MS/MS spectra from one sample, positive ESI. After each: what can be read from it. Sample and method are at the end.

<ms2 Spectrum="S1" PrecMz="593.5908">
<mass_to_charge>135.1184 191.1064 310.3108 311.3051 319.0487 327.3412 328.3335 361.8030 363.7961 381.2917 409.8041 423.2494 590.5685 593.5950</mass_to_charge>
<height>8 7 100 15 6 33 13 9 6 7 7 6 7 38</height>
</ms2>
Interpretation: [M+H]+ of C38H76N2O2; a weak lead is CCCCCCCCCCCCCCCCCC(=O)NCCNC(=O)CCCCCCCCCCCCCCCCC or something close to it. Class: Fatty Acyls. A better scan would help confirm this. (p = 0.60). Observed at 6.3 min.
Structure candidates for C38H76N2O2 [M+H]+, most likely first: CCCCCCCCCCCCCCCCCC(=O)NCCNC(=O)CCCCCCCCCCCCCCCCC 60%; something else 40%
Peak assignments: 135.1184 C10H15+; 310.3108 C20H40NO+; 311.3051 C19H39N2O+; 593.5950 C38H77N2O2+ precursor

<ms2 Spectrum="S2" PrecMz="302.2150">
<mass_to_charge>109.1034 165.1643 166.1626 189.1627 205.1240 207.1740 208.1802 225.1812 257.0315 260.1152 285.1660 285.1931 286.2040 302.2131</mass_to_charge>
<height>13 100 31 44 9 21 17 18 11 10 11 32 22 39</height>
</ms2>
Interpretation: Composition C16H32NO2S+; not identified further. A better scan would help confirm this. (p = 0.95). Observed at 3.8 min.
Peak assignments: 165.1643 C12H21+; 189.1627 C14H21+; 205.1240 C10H21O2S+ (loss of C6H11N); 207.1740 C14H23O+ (loss of C2H9NOS); 302.2131 C16H32NO2S+ precursor

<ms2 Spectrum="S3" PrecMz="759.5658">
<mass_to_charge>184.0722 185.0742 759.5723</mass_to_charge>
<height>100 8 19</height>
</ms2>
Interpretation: Tentative composition C41H80N2O8P+. Observed at 5.6 min.
Peak assignments: 184.0722 C5H15NO4P+; 759.5723 C41H80N2O8P+ precursor

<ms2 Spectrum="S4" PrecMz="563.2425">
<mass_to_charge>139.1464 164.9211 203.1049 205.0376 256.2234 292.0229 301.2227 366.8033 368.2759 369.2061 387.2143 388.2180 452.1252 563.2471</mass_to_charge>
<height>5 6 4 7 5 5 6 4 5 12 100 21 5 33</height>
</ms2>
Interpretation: Tentative composition C27H40NaO11+. A better scan would help confirm this. (p = 0.81). Observed at 3.5 min.
Peak assignments: 139.1464 C10H19+; 387.2143 C21H32NaO5+; 563.2471 C27H40NaO11+ precursor

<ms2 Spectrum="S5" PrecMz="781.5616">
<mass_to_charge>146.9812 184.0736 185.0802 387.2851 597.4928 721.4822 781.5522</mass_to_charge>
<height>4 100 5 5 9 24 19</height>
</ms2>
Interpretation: Tentatively the lipid PC 36:5 (C44H78NO8P, [M+H]+). The selected precursor is its M+1 isotope peak. (p = 0.62). Observed at 5.1 min.

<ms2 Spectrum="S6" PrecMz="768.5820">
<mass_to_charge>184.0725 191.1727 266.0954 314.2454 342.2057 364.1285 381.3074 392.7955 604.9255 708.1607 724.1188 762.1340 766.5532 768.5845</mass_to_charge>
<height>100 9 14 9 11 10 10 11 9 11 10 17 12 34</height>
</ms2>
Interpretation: Tentatively the lipid PC O-36:4 (C44H82NO7P, [M+H]+). A better scan would help confirm this. (p = 0.68). Observed at 6.0 min.
Peak assignments: 184.0725 C5H15NO4P+; 768.5845 C44H83NO7P+ precursor

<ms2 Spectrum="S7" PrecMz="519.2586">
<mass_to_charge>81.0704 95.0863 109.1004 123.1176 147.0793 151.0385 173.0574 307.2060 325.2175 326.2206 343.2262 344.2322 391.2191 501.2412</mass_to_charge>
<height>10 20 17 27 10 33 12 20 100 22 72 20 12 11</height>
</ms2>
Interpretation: Tentative composition C28H39O9+. Another ion of the same compound would help confirm this. (p = 0.79). Observed at 4.3 min.
Peak assignments: 81.0704 C6H9+; 95.0863 C7H11+; 109.1004 C8H13+; 123.1176 C9H15+; 147.0793 C10H11O+; 151.0385 C8H7O3+; 307.2060 C22H27O+; 325.2175 C22H29O2+; 343.2262 C22H31O3+

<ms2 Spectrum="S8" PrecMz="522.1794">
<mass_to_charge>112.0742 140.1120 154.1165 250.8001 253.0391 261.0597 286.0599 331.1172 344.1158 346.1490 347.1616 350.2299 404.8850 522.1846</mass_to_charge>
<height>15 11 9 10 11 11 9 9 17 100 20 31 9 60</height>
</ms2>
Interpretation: Losses from the precursor: C6H8O6 to 346.1490. Ranked ion formulas (unconfirmed): C21H32NO14+, score 0.14; C25H32NO9S+, score 0.13. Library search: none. Observed at 3.1 min.

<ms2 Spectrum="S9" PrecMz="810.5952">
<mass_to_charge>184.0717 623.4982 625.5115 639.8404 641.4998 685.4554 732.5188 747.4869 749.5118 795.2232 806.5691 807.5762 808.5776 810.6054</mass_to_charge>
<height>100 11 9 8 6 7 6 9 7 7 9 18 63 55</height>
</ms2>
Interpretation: Likely the lipid PC 38:4 (C46H84NO8P, [M+H]+). (p = 0.74). Observed at 6.2 min.
Peak assignments: 184.0717 C5H15NO4P+; 623.4982 C34H72O7P+; 625.5115 C34H74O7P+; 810.6054 C46H85NO8P+ precursor

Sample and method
Organism or sample type: Homo sapiens
Mass spectrometer: maXis
Preparation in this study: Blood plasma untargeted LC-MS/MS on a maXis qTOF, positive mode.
Material: blood plasma
Clinical group: after antibiotics
Method: LC-MS/MS positive mode maXis
Time: 060 min after dosing
Treatment: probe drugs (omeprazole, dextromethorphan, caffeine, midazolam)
Dataset: INN - Drug Metabolism Blood
Repository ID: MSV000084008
